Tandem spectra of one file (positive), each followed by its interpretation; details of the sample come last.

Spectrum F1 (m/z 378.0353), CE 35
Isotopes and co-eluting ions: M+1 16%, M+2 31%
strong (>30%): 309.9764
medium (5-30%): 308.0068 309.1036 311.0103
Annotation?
Likely inorganic or metal-containing ion. A better scan would help confirm this. Confidence 0.78. Retention 2609 s.

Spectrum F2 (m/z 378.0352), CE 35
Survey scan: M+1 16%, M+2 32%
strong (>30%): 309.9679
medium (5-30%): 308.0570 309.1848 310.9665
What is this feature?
Likely inorganic or metal-containing ion. A better scan would help confirm this. Confidence 0.78. Retention 2611 s.

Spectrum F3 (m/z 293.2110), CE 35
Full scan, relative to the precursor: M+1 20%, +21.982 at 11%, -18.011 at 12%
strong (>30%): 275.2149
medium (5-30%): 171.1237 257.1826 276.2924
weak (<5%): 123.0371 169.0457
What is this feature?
Ion formula probably C18H29O3+. A better scan would help confirm this. Much of the strong signal is not assigned to this ion. Retention 2612 s.

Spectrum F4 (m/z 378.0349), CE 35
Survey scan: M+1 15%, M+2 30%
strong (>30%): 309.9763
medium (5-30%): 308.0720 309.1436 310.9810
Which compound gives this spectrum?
Likely inorganic or metal-containing ion. Confidence 0.80. Retention 2612 s.

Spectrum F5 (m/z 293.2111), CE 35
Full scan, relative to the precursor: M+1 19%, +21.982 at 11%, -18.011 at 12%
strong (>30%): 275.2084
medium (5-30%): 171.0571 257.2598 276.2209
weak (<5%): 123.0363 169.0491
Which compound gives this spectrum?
Ion formula probably C18H29O3+. A better scan would help confirm this. Much of the strong signal is not assigned to this ion. Retention 2614 s.

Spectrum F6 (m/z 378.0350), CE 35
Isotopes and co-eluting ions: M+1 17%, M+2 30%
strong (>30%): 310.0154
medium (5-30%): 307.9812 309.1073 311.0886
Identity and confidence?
Likely inorganic or metal-containing ion. A better scan would help confirm this. Confidence 0.78. Retention 2614 s.

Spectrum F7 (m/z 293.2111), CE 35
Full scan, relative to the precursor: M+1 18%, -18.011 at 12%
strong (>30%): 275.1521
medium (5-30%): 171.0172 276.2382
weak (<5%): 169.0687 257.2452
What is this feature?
Ion formula probably C18H29O3+. A better scan would help confirm this. Much of the strong signal is not assigned to this ion. Retention 2616 s.

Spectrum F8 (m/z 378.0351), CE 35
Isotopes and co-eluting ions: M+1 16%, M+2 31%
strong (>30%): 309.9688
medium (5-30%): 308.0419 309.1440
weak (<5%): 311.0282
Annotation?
Likely inorganic or metal-containing ion. A better scan would help confirm this. Confidence 0.78. Retention 2616 s.

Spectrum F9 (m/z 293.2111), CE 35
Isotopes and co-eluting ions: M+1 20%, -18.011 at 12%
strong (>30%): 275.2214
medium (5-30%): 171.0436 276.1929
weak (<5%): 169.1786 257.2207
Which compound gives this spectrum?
Ion formula probably C18H29O3+. A better scan would help confirm this. Much of the strong signal is not assigned to this ion. Retention 2617 s.

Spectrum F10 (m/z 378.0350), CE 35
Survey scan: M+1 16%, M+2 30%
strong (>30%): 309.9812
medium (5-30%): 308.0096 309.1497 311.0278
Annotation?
Likely inorganic or metal-containing ion. A better scan would help confirm this. Confidence 0.78. Retention 2618 s.

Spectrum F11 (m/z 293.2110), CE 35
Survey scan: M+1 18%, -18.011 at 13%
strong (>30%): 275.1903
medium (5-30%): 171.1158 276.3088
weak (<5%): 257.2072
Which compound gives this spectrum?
Ion formula probably C18H29O3+. A better scan would help confirm this. Much of the strong signal is not assigned to this ion. Retention 2619 s.

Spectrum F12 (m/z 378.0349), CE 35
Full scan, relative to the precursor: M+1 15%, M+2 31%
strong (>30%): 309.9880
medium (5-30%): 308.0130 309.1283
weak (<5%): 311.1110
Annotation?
Likely inorganic or metal-containing ion. A better scan would help confirm this. Confidence 0.78. Retention 2619 s.

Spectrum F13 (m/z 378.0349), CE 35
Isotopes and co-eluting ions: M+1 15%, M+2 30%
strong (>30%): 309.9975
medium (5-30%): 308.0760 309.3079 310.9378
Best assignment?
Likely inorganic or metal-containing ion. A better scan would help confirm this. Confidence 0.78. Retention 2621 s.

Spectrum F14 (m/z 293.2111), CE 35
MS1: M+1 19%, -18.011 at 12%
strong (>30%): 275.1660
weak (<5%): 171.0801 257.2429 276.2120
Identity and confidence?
Ion formula probably C18H29O3+. A better scan would help confirm this. Much of the strong signal is not assigned to this ion. Retention 2621 s.

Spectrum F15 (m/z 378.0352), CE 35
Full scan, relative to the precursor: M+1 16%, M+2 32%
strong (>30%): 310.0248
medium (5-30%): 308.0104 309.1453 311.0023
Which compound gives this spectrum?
Likely inorganic or metal-containing ion. A better scan would help confirm this. Confidence 0.78. Retention 2623 s.

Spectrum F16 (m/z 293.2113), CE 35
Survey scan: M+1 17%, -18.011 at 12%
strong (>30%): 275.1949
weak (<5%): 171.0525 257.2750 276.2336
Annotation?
Ion formula probably C18H29O3+. A better scan would help confirm this. Much of the strong signal is not assigned to this ion. Retention 2623 s.

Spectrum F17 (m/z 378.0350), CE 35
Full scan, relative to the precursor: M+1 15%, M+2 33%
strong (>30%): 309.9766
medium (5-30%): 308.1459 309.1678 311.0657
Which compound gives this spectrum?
Likely inorganic or metal-containing ion. A better scan would help confirm this. Confidence 0.78. Retention 2625 s.

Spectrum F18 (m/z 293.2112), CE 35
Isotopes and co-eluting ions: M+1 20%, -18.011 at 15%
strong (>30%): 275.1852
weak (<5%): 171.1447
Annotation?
Ion formula probably C18H29O3+. A better scan would help confirm this. Much of the strong signal is not assigned to this ion. Retention 2626 s.

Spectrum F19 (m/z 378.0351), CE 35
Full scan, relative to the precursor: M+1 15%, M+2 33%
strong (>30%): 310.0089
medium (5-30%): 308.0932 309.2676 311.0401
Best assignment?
Likely inorganic or metal-containing ion. A better scan would help confirm this. Confidence 0.78. Retention 2626 s.

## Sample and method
Listed for the study as a whole: Jatropha curcas, blank sample
MS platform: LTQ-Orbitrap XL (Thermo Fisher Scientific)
This injection: organism: Jatropha curcas; dev stage: stage 2; tissue: fruit; isolate: KDRI2022_SE15_JC0002
Data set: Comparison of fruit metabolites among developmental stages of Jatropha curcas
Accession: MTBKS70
